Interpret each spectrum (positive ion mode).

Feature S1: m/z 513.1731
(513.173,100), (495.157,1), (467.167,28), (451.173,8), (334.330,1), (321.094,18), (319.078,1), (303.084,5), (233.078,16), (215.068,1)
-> Ion C25H30NaO10+, likely [M+Na]+ of C25H30O10; structure open. Elutes at 6.0 min.
Assigned peaks: 513.173 = precursor; 467.167 = C24H28NaO8+; 451.173 = C24H28NaO7+; 321.094 = C14H18NaO7+; 319.078 = C14H16NaO7+; 303.084 = C14H16NaO6+; 233.078 = C11H14NaO4+; 215.068 = C11H12NaO3+

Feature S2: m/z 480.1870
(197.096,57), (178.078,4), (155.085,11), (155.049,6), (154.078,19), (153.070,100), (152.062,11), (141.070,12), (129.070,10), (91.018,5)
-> Ion C23H30NO10+, likely [M+NH4]+ of C23H26O10; structure open. A better scan would help confirm this. Elutes at 6.1 min.
Assigned peaks: 197.096 = C14H13O+; 155.085 = C12H11+; 155.049 = C11H7O+; 154.078 = C12H10+•; 153.070 = C12H9+; 152.062 = C12H8+•; 141.070 = C11H9+; 129.070 = C10H9+

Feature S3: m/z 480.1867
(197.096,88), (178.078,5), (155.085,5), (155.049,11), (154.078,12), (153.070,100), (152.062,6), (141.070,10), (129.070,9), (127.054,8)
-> Ion C23H30NO10+, likely [M+NH4]+ of C23H26O10; structure open. A better scan would help confirm this. Elutes at 6.3 min.
Assigned peaks: 197.096 = C14H13O+; 155.085 = C12H11+; 155.049 = C11H7O+; 154.078 = C12H10+•; 153.070 = C12H9+; 141.070 = C11H9+; 129.070 = C10H9+; 127.054 = C10H7+

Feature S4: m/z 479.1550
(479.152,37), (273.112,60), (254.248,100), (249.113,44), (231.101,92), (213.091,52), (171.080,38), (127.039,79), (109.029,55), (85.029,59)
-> Ion formula probably C23H27O11+. Elutes at 6.2 min.
Assigned peaks: 479.152 = precursor; 273.112 = C16H17O4+; 249.113 = C14H17O4+; 231.101 = C14H15O3+; 213.091 = C14H13O2+; 171.080 = C12H11O+; 127.039 = C6H7O3+; 109.029 = C6H5O2+; 85.029 = C4H5O2+

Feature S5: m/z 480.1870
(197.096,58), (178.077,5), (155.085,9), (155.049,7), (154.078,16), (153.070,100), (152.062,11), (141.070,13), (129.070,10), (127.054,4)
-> Ion C23H30NO10+, likely [M+NH4]+ of C23H26O10; structure open. A better scan would help confirm this. Elutes at 6.1 min.
Assigned peaks: 197.096 = C14H13O+; 155.085 = C12H11+; 155.049 = C11H7O+; 154.078 = C12H10+•; 153.070 = C12H9+; 152.062 = C12H8+•; 141.070 = C11H9+; 129.070 = C10H9+; 127.054 = C10H7+

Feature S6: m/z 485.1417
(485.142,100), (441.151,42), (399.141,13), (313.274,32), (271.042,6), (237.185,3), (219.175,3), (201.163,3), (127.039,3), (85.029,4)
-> Ion C23H26NaO10+, likely [M+Na]+ of C23H26O10; structure open. Elutes at 6.3 min.
Assigned peaks: 485.142 = precursor; 441.151 = C22H26NaO8+; 399.141 = C20H24NaO7+; 271.042 = C9H12NaO8+; 219.175 = C15H23O+; 127.039 = C6H7O3+; 85.029 = C4H5O2+

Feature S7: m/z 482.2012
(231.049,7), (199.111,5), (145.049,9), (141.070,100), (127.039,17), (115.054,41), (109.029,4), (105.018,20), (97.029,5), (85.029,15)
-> Ion formula probably C23H32NO10+. This ion alone may not settle the call. Elutes at 6.2 min.
Assigned peaks: 231.049 = C9H11O7+; 199.111 = C14H15O+; 145.049 = C6H9O4+; 141.070 = C11H9+; 127.039 = C6H7O3+; 115.054 = C9H7+; 109.029 = C6H5O2+; 105.018 = C3H5O4+; 97.029 = C5H5O2+; 85.029 = C4H5O2+

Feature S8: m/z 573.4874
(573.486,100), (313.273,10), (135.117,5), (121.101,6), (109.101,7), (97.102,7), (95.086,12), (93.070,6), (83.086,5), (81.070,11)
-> Ion formula probably C37H65O4+. Elutes at 6.3 min.
Assigned peaks: 573.486 = precursor; 313.273 = C19H37O3+; 135.117 = C10H15+; 121.101 = C9H13+; 109.101 = C8H13+; 97.102 = C7H13+; 95.086 = C7H11+; 93.070 = C7H9+; 83.086 = C6H11+; 81.070 = C6H9+

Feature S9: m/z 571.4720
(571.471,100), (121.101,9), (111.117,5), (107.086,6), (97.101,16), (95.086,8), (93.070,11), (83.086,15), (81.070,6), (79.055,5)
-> Ion formula probably C37H63O4+. Elutes at 6.3 min.
Assigned peaks: 571.471 = precursor; 121.101 = C9H13+; 111.117 = C8H15+; 107.086 = C8H11+; 97.101 = C7H13+; 95.086 = C7H11+; 93.070 = C7H9+; 83.086 = C6H11+; 81.070 = C6H9+; 79.055 = C6H7+

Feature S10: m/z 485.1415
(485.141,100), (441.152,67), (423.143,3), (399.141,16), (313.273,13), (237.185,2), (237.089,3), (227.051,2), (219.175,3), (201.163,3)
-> Ion C23H26NaO10+, likely [M+Na]+ of C23H26O10; structure open. Elutes at 6.0 min.
Assigned peaks: 485.141 = precursor; 441.152 = C22H26NaO8+; 423.143 = C22H24NaO7+; 399.141 = C20H24NaO7+; 237.089 = C14H14NaO2+; 219.175 = C15H23O+

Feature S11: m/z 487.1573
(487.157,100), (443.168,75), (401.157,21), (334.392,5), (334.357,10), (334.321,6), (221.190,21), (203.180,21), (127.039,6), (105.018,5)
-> Ion formula probably C23H28NaO10+. Elutes at 6.3 min.
Assigned peaks: 487.157 = precursor; 443.168 = C22H28NaO8+; 401.157 = C20H26NaO7+; 221.190 = C15H25O+; 203.180 = C15H23+; 127.039 = C6H7O3+; 105.018 = C3H5O4+

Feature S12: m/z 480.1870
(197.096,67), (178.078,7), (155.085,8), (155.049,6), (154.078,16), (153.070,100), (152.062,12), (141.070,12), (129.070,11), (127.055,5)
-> Ion C23H30NO10+, likely [M+NH4]+ of C23H26O10; structure open. A better scan would help confirm this. Elutes at 6.1 min.
Assigned peaks: 197.096 = C14H13O+; 155.085 = C12H11+; 155.049 = C11H7O+; 154.078 = C12H10+•; 153.070 = C12H9+; 152.062 = C12H8+•; 141.070 = C11H9+; 129.070 = C10H9+; 127.055 = C10H7+

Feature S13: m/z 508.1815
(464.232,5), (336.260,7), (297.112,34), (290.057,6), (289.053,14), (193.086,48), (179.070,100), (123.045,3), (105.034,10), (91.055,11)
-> Ion C24H30NO11+, likely [M+NH4]+ of C24H26O11; structure open. A better scan would help confirm this. Elutes at 6.2 min.
Assigned peaks: 297.112 = C18H17O4+; 193.086 = C11H13O3+; 179.070 = C10H11O3+; 105.034 = C7H5O+; 91.055 = C7H7+

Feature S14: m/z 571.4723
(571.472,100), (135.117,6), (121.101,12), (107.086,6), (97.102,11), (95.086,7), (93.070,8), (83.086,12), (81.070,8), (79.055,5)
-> Ion formula probably C37H63O4+. Elutes at 6.4 min.
Assigned peaks: 571.472 = precursor; 135.117 = C10H15+; 121.101 = C9H13+; 107.086 = C8H11+; 97.102 = C7H13+; 95.086 = C7H11+; 93.070 = C7H9+; 83.086 = C6H11+; 81.070 = C6H9+; 79.055 = C6H7+

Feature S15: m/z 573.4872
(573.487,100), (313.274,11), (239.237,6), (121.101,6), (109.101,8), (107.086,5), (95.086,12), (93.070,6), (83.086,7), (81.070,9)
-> Ion formula probably C37H65O4+. Elutes at 6.3 min.
Assigned peaks: 573.487 = precursor; 313.274 = C19H37O3+; 239.237 = C16H31O+; 121.101 = C9H13+; 109.101 = C8H13+; 107.086 = C8H11+; 95.086 = C7H11+; 93.070 = C7H9+; 83.086 = C6H11+; 81.070 = C6H9+

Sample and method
Species: Tanacetum parthenium
Mass spectrometer: Orbitrap Fusion
Material: flower
Setting: botanical garden, adult live plants
Data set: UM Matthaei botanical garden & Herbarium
